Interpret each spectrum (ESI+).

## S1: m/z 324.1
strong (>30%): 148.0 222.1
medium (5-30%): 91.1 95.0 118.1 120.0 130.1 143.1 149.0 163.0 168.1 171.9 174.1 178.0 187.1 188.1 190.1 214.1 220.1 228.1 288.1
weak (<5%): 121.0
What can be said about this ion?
The ion is C16H22NO6+. Class: Organooxygen compounds. RT = 2.3 min.
Chance of each structure for C16H18O6 [M+NH4]+: 0.30 [IIN-based: Match], CC1CCCC2OC2C(=O)c2c(O)cc(O)cc2CC(=O)O1; 0.70 not listed

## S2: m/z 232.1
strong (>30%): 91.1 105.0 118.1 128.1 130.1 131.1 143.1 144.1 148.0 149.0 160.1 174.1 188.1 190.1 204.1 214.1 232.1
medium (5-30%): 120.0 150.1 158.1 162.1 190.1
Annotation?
Tentative composition C13H14NO3+. RT = 2.3 min

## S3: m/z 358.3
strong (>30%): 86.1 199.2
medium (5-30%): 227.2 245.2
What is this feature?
Ion C18H36N3O4+, likely [M+H]+ of C18H35N3O4; structure open. RT = 2.3 min.
Chance of each structure for C18H35N3O4 [M+H]+: 0.15 Leu-leu-leu, CC(C)CC(N)C(=O)NC(CC(C)C)C(=O)NC(CC(C)C)C(=O)O; 0.04 Ile-Ile-Ile, CCC(C)C(N)C(=O)NC(C(=O)NC(C(=O)O)C(C)CC)C(C)CC; 0.81 not listed

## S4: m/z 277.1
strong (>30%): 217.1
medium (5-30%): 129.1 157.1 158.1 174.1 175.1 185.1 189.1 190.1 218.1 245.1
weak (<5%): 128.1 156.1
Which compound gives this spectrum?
Ion C15H17O5+, likely [M+H]+ of C15H16O5; structure open. RT = 2.6 min.
Chance of each structure for C15H16O5 [M+H]+: 0.05 COC(=O)Cc1c(C)c2c(OC)cc(C)cc2oc1=O; 0.04 methyl 2-(7-methoxy-4,8-dimethyl-2-oxochromen-3-yl)acetate, COC(=O)Cc1c(C)c2ccc(OC)c(C)c2oc1=O; 0.03 COc1ccc2c(C)c(CCC(=O)O)c(=O)oc2c1C; 0.88 not listed

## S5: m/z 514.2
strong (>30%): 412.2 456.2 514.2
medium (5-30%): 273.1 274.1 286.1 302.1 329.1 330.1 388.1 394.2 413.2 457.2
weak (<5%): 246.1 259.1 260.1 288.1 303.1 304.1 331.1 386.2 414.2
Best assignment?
Ion C28H36NO8+, likely [M+H]+ of C28H35NO8; structure open. A better scan would help confirm this. RT = 3.1 min.
Chance of each structure for C28H35NO8 [M+H]+: 0.35 CC1CCC2C(C)(C)C(=O)CCC2(C)C12Cc1c(O)cc3c(c1O2)CN(C(CCC(=O)O)C(=O)O)C3=O; 0.04 CC1CCC2C(C)(C)C(=O)CCC2(C)C12Cc1c(cc3c(c1O)CN(C(CCC(=O)O)C(=O)O)C3=O)O2 (in silico); 0.61 not listed

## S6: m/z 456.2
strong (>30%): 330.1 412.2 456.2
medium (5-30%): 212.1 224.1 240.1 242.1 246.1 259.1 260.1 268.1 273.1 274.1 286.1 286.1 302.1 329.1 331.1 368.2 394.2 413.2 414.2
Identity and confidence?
Ion C25H30NO7+, likely [M+H]+ of C25H29NO7; structure open. RT = 3.3 min.
Chance of each structure for C25H29NO7 [M+H]+: 0.13 CCCCCCCC(=O)C1=C2C=C3C=C(C=CC(=O)O)N(CCO)C=C3C(=O)C2(C)OC1=O (in silico); 0.87 not listed

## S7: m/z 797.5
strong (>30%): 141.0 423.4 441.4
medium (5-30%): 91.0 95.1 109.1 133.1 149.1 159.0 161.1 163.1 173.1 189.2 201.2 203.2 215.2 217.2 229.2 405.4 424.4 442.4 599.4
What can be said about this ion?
Tentatively Soyasaponin III, CC1(C)CC(O)C2(C)CCC3(C)C(=CCC4C5(C)CCC(OC6OC(C(=O)O)C(O)C(O)C6OC6OC(CO)C(O)C(O)C6O)C(C)(CO)C5CCC43C)C2C1 or a related isomer (C42H68O14, [M+H]+). Class: Prenol lipids. RT = 3.3 min.
Chance of each structure for C42H68O14 [M+H]+: 0.65 Soyasaponin III, CC1(C)CC(O)C2(C)CCC3(C)C(=CCC4C5(C)CCC(OC6OC(C(=O)O)C(O)C(O)C6OC6OC(CO)C(O)C(O)C6O)C(C)(CO)C5CCC43C)C2C1; 0.07 CC1(C)CC2C3=CCC4C5(C)CCC(OC6OC(C(=O)O)C(O)C(O)C6OC6OC(CO)C(O)C(O)C6O)C(C)(CO)C5CCC4(C)C3(C)CCC2(C)CC1O; 0.28 not listed

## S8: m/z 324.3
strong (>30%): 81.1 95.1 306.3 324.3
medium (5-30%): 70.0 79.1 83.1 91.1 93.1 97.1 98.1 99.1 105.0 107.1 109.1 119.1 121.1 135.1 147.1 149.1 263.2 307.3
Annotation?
Ion C20H38NO2+, likely [M+H]+ of C20H37NO2; structure open. RT = 4.2 min

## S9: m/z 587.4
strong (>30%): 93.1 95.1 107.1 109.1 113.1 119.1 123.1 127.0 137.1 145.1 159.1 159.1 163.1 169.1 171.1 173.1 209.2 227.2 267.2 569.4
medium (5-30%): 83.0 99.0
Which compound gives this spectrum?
Ion C35H55O7+, likely [M+H]+ of C35H54O7; structure open. A better scan would help confirm this. RT = 4.3 min.
Chance of each structure for C35H54O7 [M+H]+: 0.42 Integracin B, CCCC(O)CCCCCCCc1cc(O)cc(O)c1C(=O)OC(CCC)CCCCCCCc1cc(O)cc(O)c1; 0.58 not listed

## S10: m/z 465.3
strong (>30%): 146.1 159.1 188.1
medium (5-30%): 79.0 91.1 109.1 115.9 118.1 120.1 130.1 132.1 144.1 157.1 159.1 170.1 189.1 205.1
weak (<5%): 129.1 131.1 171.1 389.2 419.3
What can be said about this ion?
Probably FA 18:3 amide of tryptophan, C29H40N2O3, as [M+H]+. RT = 4.4 min

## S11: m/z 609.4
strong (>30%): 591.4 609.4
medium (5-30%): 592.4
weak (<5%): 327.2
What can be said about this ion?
Ion C35H54NaO7+, likely [M+Na]+ of C35H54O7; structure open. RT = 4.6 min

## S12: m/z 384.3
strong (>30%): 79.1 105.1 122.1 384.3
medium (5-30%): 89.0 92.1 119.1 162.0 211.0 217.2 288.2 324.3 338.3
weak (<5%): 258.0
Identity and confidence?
Tentatively the lipid FA 18:2 amide of phenylethylamine (C26H41NO, [M+H]+). RT = 4.9 min

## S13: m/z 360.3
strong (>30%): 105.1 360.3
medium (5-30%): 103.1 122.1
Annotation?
Tentative composition C24H42NO+. RT = 5.1 min

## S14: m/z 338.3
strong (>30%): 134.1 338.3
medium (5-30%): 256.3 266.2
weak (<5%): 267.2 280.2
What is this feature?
[M+H]+ of C24H35N, probably CC(C)(C)CC(C)(C)c1ccc(Nc2ccc(C(C)(C)C)cc2)cc1. Class: Benzene and substituted derivatives. RT = 5.2 min.
Chance of each structure for C24H35N [M+H]+: 0.70 CC(C)(C)CC(C)(C)c1ccc(Nc2ccc(C(C)(C)C)cc2)cc1; 0.30 not listed

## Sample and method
Mass spectrometer: Maxis II HD Bruker q-TOF
Preparation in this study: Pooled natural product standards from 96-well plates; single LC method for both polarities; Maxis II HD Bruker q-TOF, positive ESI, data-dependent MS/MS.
Sample metadata: run type: standard
Project: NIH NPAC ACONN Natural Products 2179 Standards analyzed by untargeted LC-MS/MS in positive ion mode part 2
